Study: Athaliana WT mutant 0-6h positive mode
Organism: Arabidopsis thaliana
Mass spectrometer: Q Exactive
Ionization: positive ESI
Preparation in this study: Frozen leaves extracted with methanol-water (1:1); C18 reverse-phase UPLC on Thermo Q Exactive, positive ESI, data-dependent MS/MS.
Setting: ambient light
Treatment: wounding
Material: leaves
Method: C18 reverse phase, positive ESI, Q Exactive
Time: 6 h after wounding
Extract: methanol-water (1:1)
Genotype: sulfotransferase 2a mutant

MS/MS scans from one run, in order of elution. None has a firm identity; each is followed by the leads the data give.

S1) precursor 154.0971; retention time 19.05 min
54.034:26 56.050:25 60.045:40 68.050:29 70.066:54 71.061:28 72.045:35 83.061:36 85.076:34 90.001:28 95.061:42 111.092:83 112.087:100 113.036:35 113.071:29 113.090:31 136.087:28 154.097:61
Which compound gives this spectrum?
C7H12N3O+; most likely C7H11N3O as [M+H]+. No structure assigned. Confidence 0.86.
Possible structures for C7H11N3O [M+H]+ (probability): N-Acetylhistamine, CC(=O)NCCc1c[nH]cn1 (37%); not listed (63%)
Annotated peaks: 54.034 = C3H4N+ loss of C4H8N2O; 56.050 = C3H6N+ loss of C4H6N2O; 60.045 = C2H6NO+ loss of C5H6N2; 68.050 = C4H6N+ loss of C3H6N2O; 70.066 = C4H8N+ loss of C3H4N2O; 71.061 = C3H7N2+ loss of C4H5NO; 72.045 = C3H6NO+ loss of C4H6N2; 83.061 = C4H7N2+ loss of C3H5NO; 85.076 = C4H9N2+ loss of C3H3NO; 95.061 = C5H7N2+ loss of C2H5NO; 111.092 = C6H11N2+ loss of HNCO; 112.087 = C5H10N3+ loss of C2H2O; 113.071 = C5H9N2O+ loss of C2H3N; 136.087 = C7H10N3+ loss of H2O; 154.097 = C7H12N3O+ (precursor)

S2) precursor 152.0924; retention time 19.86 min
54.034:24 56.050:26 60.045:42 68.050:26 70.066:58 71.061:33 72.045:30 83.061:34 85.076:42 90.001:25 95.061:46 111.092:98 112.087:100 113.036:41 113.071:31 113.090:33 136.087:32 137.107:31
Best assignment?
Best ion formula, uncertain: C6H10N5+. Another ion of the same compound would help confirm this.

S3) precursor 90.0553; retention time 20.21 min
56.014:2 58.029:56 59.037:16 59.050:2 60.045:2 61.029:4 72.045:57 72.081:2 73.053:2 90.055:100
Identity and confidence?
C3H8NO2+; most likely C3H7NO2 as [M+H]+. No structure assigned. Confidence 0.88.
Possible structures for C3H7NO2 [M+H]+ (probability): Alanine, CC(N)C(=O)O (22%); methoxyacetamide, COCC(N)=O (3%); 2-aminocyclopropane-1,1-diol, NC1CC1(O)O (3%); not listed (72%)
Annotated peaks: 58.029 = C2H4NO+ loss of CH4O; 61.029 = C2H5O2+ loss of CH3N; 72.045 = C3H6NO+ loss of H2O; 90.055 = C3H8NO2+ (precursor)

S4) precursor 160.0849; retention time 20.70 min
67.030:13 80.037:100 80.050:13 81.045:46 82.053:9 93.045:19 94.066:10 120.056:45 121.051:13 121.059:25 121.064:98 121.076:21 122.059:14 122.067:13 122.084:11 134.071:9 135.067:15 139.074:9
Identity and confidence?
Small ions: 121.076 C7H9N2+, 94.066 C6H8N+, 93.045 C5H5N2+, 81.045 C4H5N2+, 80.050 C5H6N+, 67.030 C3H3N2+.

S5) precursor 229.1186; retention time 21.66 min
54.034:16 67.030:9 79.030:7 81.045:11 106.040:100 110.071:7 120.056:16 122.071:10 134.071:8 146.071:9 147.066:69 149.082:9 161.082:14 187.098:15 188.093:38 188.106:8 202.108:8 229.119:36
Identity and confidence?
Best ion formula, uncertain: C11H13N6+. Another ion of the same compound would help confirm this. Confidence 0.89.
Annotated peaks: 54.034 = C3H4N+ loss of C8H9N5; 67.030 = C3H3N2+ loss of C8H10N4; 79.030 = C4H3N2+ loss of C7H10N4; 81.045 = C4H5N2+ loss of C7H8N4; 106.040 = C5H4N3+ loss of C6H9N3; 110.071 = C5H8N3+ loss of C6H5N3; 120.056 = C6H6N3+ loss of C5H7N3; 122.071 = C6H8N3+ loss of C5H5N3; 134.071 = C7H8N3+ loss of C4H5N3; 146.071 = C8H8N3+ loss of C3H5N3; 147.066 = C7H7N4+ loss of C4H6N2; 149.082 = C7H9N4+ loss of C4H4N2; 161.082 = C8H9N4+ loss of C3H4N2; 187.098 = C10H11N4+ loss of CH2N2; 188.093 = C9H10N5+ loss of C2H3N; 202.108 = C10H12N5+ loss of HCN; 229.119 = C11H13N6+ (precursor)

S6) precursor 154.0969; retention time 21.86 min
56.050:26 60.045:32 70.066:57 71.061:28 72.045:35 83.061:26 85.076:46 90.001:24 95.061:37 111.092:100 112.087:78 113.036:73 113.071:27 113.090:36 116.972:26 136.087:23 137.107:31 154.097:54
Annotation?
C7H12N3O+; most likely C7H11N3O as [M+H]+. No structure assigned. Confidence 0.71.
Possible structures for C7H11N3O [M+H]+ (probability): N-Acetylhistamine, CC(=O)NCCc1c[nH]cn1 (34%); not listed (66%)
Annotated peaks: 56.050 = C3H6N+ loss of C4H6N2O; 60.045 = C2H6NO+ loss of C5H6N2; 70.066 = C4H8N+ loss of C3H4N2O; 71.061 = C3H7N2+ loss of C4H5NO; 72.045 = C3H6NO+ loss of C4H6N2; 83.061 = C4H7N2+ loss of C3H5NO; 85.076 = C4H9N2+ loss of C3H3NO; 95.061 = C5H7N2+ loss of C2H5NO; 111.092 = C6H11N2+ loss of HNCO; 112.087 = C5H10N3+ loss of C2H2O; 113.071 = C5H9N2O+ loss of C2H3N; 136.087 = C7H10N3+ loss of H2O; 154.097 = C7H12N3O+ (precursor)

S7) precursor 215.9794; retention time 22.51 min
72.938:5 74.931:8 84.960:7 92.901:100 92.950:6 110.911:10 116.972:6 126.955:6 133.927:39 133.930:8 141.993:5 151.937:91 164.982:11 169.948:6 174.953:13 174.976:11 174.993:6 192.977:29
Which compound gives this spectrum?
Reads as inorganic or metal-containing ion. Confidence 0.80.

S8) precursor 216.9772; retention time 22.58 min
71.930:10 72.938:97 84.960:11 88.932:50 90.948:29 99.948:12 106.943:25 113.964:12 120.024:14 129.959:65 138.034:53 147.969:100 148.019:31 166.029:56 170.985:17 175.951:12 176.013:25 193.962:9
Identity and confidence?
Reads as inorganic or metal-containing ion. Confidence 0.65.
